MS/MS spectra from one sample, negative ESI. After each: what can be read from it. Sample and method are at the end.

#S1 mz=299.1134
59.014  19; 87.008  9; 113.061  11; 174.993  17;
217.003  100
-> Best ion formula, uncertain: C14H19O7-. This ion alone may not settle the call. Some main peaks are unassigned, so the spectrum may be mixed. The spectrum may be mixed. Eluted at 1789 s. Collision energy 30.

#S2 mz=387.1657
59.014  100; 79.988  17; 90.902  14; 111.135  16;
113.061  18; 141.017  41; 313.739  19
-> Composition C18H27O9-; not identified further. This scan alone may not settle the call. The spectrum may be mixed. Eluted at 1791 s. Collision energy 30.
Assigned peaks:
59.014 C2H3O2-
113.061 C6H9O2-

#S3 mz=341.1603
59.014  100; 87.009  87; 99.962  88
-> Best ion formula, uncertain: C17H25O7-. The spectrum may be mixed. Eluted at 1791 s. Collision energy 30.
Assigned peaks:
59.014 C2H3O2-
87.009 C3H3O3-

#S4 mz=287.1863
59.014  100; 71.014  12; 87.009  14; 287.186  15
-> Composition C15H27O5-; not identified further. The spectrum may be mixed. Eluted at 1790 s. Collision energy 30.
Possible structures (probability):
CC1CCC(C(C)C)C2(C1)OCC(CO)O2 as [M+CH3COO]- 25%
CCCCCCC=CCOC1COC(C(O)CO)C1O as [M-H]- 4%
none of these 71%
Assigned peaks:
59.014 C2H3O2-
71.014 C3H3O2-
87.009 C3H3O3-
287.186 C15H27O5- precursor

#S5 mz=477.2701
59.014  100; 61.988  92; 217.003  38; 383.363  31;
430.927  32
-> Best ion formula, uncertain: C23H41O10-. This ion alone may not settle the call. Some main peaks are unassigned, so the spectrum may be mixed. The spectrum may be mixed. Eluted at 1789 s. Collision energy 30.

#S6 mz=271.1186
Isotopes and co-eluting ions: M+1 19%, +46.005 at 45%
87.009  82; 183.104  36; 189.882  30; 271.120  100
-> Best ion formula, uncertain: C13H19O6-. Eluted at 1791 s. Collision energy 30.
Assigned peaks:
87.009 C3H3O3-
271.120 C13H19O6- precursor

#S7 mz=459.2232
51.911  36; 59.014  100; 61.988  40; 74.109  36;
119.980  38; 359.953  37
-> Best ion formula, uncertain: C22H35O10-. This ion alone may not settle the call. Some main peaks are unassigned, so the spectrum may be mixed. The spectrum may be mixed. Eluted at 1791 s. Collision energy 30.

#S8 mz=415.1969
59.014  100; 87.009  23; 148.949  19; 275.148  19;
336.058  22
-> Best ion formula, uncertain: C20H31O9-. The spectrum may be mixed. Eluted at 1789 s. Collision energy 30.
Assigned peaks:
59.014 C2H3O2-
87.009 C3H3O3-

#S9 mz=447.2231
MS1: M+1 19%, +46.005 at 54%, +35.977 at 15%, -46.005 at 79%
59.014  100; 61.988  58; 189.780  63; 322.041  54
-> Best ion formula, uncertain: C21H35O10-. Some main peaks are unassigned, so the spectrum may be mixed. Eluted at 1791 s. Collision energy 30.

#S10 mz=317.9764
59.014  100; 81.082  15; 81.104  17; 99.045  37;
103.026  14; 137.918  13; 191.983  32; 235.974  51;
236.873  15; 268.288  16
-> No formula scored well. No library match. The spectrum may be mixed. Eluted at 1789 s. Collision energy 30.

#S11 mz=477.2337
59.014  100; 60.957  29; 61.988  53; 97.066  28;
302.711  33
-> Best ion formula, uncertain: C22H37O11-. The spectrum may be mixed. Eluted at 1791 s. Collision energy 30.
Assigned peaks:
59.014 C2H3O2-
97.066 C6H9O-

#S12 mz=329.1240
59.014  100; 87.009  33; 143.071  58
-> Composition C15H21O8-; not identified further. This scan alone may not settle the call. The spectrum may be mixed. Eluted at 1790 s. Collision energy 30.
Assigned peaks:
59.014 C2H3O2-
87.009 C3H3O3-
143.071 C7H11O3-

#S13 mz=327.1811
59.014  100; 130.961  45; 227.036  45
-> Best ion formula, uncertain: C17H27O6-. The spectrum may be mixed. Eluted at 1790 s. Collision energy 30.
Assigned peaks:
59.014 C2H3O2-

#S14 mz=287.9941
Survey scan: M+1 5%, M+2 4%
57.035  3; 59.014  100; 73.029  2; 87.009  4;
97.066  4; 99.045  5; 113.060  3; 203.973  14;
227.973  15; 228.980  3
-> Losses from the precursor: C2H4O2 to 227.973. Tentative formulas, best first: C8H8N3O5P2- (score 0.38, explains 70%); C6H11NO8PS- (score 0.33, explains 77%). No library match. Eluted at 1792 s. Collision energy 30.

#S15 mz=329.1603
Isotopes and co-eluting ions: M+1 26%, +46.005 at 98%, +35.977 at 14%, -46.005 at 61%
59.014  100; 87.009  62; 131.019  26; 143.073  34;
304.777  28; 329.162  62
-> Best ion formula, uncertain: C16H25O7-. Eluted at 1792 s. Collision energy 30.
Assigned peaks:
59.014 C2H3O2-
87.009 C3H3O3-
329.162 C16H25O7- precursor

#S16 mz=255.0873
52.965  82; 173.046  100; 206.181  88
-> Composition C12H15O6-; not identified further. This scan alone may not settle the call. The spectrum may be mixed. Eluted at 1791 s. Collision energy 30.

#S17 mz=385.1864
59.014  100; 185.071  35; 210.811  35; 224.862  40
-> Best ion formula, uncertain: C19H29O8-. The spectrum may be mixed. Eluted at 1790 s. Collision energy 30.

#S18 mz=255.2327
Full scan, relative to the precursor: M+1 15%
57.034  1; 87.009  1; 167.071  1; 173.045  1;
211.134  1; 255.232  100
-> Best ion formula, uncertain: C16H31O2-. Eluted at 1789 s. Collision energy 30.

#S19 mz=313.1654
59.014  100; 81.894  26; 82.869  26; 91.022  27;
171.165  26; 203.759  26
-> Best ion formula, uncertain: C16H25O6-. This scan alone may not settle the call. The spectrum may be mixed. Eluted at 1790 s. Collision energy 30.

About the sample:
Mass spectrometer: Thermo Orbitrap ID-X Tribrid
Study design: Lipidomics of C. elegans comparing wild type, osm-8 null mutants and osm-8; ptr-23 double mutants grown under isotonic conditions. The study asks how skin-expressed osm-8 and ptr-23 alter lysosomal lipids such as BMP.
Method: negative mode lipidomics, C18
Run type: pooled QC
This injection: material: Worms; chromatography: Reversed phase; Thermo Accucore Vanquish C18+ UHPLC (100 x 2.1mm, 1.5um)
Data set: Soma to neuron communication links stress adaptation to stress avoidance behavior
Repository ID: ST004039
